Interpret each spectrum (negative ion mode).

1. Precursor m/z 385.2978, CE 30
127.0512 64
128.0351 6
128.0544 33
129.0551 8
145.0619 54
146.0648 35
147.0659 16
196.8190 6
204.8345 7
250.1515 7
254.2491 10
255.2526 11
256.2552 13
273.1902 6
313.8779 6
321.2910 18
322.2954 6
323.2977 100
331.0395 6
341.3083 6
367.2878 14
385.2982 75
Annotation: Neutral losses: H2O to 367.2878, C5H7NO3 to 256.2552. Eluted at 3.2 min.

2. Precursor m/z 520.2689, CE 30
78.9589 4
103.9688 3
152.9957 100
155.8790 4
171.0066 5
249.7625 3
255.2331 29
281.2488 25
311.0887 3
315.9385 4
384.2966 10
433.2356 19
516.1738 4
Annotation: A weak lead: LPS 18:2, C24H44NO9P, [M-H]-. Eluted at 3.2 min.
Annotated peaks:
- 433.2356: C21H38O7P-
- 281.2488: C18H33O2-
- 255.2331: C16H31O2-
- 171.0066: C3H8O6P-
- 152.9957: C3H6O5P-
- 78.9589: O3P-

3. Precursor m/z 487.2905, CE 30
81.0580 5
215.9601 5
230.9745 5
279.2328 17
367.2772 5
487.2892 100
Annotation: Best ion formula, uncertain: C25H43O9-. This scan alone may not settle the call. Eluted at 3.2 min.

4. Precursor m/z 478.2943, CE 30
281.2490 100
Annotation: A weak lead: LPE 18:1, C23H46NO7P, [M-H]-. Eluted at 3.2 min.
Annotated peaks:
- 281.2490: C18H33O2-

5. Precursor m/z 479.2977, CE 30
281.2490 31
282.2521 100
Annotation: Ion formula C23H45NO7P-; adduct and structure open. The selected precursor is its M+1 isotope peak. Eluted at 3.3 min.

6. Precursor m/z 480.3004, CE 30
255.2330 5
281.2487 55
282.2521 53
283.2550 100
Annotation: A weak lead: LPE 18:1, C23H46NO7P, [M-H]-. The selected precursor is its M+2 isotope peak. Eluted at 3.3 min.

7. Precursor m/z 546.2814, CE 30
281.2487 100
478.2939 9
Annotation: A weak lead: LPE 18:1, C23H46NO7P, [M-H+HCOONa]-. Another ion of the same compound would help confirm this. Eluted at 3.3 min.
Annotated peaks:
- 281.2487: C18H33O2-

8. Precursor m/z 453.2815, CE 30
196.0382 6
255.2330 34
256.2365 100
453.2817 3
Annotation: Ion formula C21H43NO7P-; adduct and structure open. The selected precursor is its M+1 isotope peak. Eluted at 3.3 min.

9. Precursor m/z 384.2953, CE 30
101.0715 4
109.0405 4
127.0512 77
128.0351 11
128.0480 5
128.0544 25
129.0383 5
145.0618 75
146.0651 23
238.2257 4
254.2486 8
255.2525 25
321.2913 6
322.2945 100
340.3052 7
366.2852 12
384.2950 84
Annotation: Ion formula C21H39N2O4-; adduct and structure open. The selected precursor is its M+1 isotope peak. Eluted at 3.3 min.

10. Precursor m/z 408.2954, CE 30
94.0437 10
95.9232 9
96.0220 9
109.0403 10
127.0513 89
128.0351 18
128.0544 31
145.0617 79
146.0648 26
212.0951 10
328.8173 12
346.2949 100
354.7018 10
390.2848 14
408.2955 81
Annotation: Ion formula C23H39N2O4-; adduct and structure open. Likely class: Carboxylic acids and derivatives. The selected precursor is its M+1 isotope peak. Eluted at 3.3 min.

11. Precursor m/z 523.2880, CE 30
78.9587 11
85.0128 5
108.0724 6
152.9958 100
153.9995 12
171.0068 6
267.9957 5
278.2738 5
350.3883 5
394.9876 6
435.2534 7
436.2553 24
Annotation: Ion formula C24H45NO9P-; adduct and structure open. Likely class: Glycerophospholipids. The selected precursor is its M+1 isotope peak. Eluted at 3.3 min.

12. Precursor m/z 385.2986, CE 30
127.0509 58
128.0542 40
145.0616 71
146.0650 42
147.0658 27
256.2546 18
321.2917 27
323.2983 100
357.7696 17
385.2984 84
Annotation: Best ion formula, uncertain: C21H39N2O4-. The selected precursor is its M+2 isotope peak. Eluted at 3.4 min.

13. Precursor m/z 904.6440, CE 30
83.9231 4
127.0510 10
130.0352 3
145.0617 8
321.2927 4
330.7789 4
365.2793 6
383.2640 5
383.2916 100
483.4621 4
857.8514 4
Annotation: Unknown. Eluted at 3.4 min.

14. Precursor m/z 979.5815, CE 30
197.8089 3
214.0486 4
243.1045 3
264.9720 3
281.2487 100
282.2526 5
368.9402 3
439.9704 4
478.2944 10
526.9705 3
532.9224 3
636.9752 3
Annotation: Best ion formula, uncertain: C46H90N2NaO14P2-. Another ion of the same compound would help confirm this. Eluted at 3.4 min.
Annotated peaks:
- 281.2487: C18H33O2-

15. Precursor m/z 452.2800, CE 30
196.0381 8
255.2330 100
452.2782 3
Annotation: Probably LPE 16:0, C21H44NO7P, as [M-H]-. Eluted at 3.4 min.
Annotated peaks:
- 452.2782: C21H43NO7P- precursor
- 255.2330: C16H31O2-
- 196.0381: C5H11NO5P-

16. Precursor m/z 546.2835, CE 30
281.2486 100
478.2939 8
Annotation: A weak lead: LPE 18:1, C23H46NO7P, [M-H+HCOONa]-. Another ion of the same compound would help confirm this. Eluted at 3.4 min.
Annotated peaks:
- 281.2486: C18H33O2-

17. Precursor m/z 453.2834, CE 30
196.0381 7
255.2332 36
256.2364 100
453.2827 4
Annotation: Ion formula C21H43NO7P-; adduct and structure open. The selected precursor is its M+1 isotope peak. Eluted at 3.4 min.

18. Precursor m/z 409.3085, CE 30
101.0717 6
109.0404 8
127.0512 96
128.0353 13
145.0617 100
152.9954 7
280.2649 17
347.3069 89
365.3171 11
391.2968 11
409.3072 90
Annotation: A weak lead: FA 18:1 amide of glutamine, C23H42N2O4, [M-H]-. Eluted at 3.4 min.
Annotated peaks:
- 409.3072: C23H41N2O4- precursor
- 391.2968: C23H39N2O3-
- 365.3171: C22H41N2O2-
- 347.3069: C22H39N2O-
- 280.2649: C18H34NO-
- 145.0617: C5H9N2O3-
- 128.0353: C5H6NO3-
- 127.0512: C5H7N2O2-
- 109.0404: C5H5N2O-
- 101.0717: C4H9N2O-

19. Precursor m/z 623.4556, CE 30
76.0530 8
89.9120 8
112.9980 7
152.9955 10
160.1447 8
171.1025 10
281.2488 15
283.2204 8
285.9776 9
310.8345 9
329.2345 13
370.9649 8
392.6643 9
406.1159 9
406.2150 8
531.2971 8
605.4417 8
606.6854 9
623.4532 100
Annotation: Best ion formula, uncertain: C36H63O8-. This scan alone may not settle the call. Eluted at 3.4 min.

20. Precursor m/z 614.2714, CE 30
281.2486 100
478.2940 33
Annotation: Formula candidates: C29H45NO11P- (score 0.15, explains 85%). Eluted at 3.4 min.

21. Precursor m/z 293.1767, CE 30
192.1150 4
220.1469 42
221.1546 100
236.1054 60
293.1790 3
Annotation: Formula candidates: C17H25O4- (score 0.87, explains 77%). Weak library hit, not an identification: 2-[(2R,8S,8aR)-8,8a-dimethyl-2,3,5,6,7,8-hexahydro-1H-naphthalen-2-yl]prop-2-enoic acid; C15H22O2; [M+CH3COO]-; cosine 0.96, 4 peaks. Eluted at 3.4 min.

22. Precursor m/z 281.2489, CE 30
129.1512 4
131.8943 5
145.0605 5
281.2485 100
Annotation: Ion formula C18H33O2-; adduct and structure open. Possibly formed in the source. Eluted at 3.4 min.

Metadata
Organism or sample type: Helicoverpa armigera
Instrument: Thermo Fusion Tribrid Orbitrap
Study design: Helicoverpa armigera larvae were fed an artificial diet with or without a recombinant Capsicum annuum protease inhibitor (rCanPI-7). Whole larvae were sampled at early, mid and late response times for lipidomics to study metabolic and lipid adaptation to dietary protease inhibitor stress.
Medium: artificial diet
Method: negative mode
Time: late response (48 h)
Treatment: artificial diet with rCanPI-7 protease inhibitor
Material: whole larvae
Dataset: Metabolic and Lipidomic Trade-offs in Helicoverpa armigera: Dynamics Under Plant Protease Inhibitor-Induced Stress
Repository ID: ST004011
